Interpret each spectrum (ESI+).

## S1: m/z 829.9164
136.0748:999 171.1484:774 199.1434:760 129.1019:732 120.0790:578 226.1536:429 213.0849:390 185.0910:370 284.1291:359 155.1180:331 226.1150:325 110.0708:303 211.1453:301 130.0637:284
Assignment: Small ions: 155.1180 C8H15N2O+. Formula: undetermined. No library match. Observed at 5.7 min.

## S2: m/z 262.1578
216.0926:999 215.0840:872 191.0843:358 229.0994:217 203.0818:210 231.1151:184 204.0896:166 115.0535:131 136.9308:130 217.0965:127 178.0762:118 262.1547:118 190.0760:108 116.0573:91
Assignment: Mass differences fit CH5N to 231.1151. Formula candidates: C19H20N+ (37% of fragment height). Top candidate: [M+H]+ of C19H19N. Under C19H20N+: main product ions: 231.1151 C18H15+, 191.0843 C15H11+, 115.0535 C9H7+. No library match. Observed at 5.8 min.

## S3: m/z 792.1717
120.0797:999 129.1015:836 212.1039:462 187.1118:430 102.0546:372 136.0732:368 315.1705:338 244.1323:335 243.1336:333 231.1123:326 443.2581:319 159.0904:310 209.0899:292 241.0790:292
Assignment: Small ions: 102.0546 C4H8NO2+. Formula: undetermined. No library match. Observed at 5.9 min.

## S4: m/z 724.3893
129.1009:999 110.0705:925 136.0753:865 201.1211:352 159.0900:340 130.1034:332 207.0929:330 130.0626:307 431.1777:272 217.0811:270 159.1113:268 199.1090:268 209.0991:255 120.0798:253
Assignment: Formula: undetermined. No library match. Observed at 5.7 min.

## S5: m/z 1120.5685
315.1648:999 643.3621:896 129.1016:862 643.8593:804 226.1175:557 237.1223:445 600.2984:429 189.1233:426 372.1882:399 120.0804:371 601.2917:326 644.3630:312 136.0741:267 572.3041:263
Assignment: Formula: undetermined. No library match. Observed at 5.8 min.

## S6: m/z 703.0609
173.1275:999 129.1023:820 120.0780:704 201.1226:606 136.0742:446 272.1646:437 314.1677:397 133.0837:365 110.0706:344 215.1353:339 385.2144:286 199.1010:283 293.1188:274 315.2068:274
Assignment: Formula: undetermined. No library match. Observed at 5.8 min.

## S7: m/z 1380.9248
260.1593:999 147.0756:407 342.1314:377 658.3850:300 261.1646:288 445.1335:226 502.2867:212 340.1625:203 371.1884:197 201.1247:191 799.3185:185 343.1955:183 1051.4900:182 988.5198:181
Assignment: Small ions: 147.0756 C5H11N2O3+. Formula: undetermined. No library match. Observed at 5.9 min.

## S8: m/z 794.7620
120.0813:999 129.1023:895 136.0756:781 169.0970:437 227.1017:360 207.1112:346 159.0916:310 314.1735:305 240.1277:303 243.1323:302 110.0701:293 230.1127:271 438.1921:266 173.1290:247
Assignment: Formula: undetermined. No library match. Observed at 5.8 min.

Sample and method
Source: Homo sapiens
Acquired on: maXis
Study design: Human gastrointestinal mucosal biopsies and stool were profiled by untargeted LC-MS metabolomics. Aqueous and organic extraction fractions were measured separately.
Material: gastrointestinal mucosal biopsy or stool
Method: aqueous extract, maXis
Study: Human dataset
MassIVE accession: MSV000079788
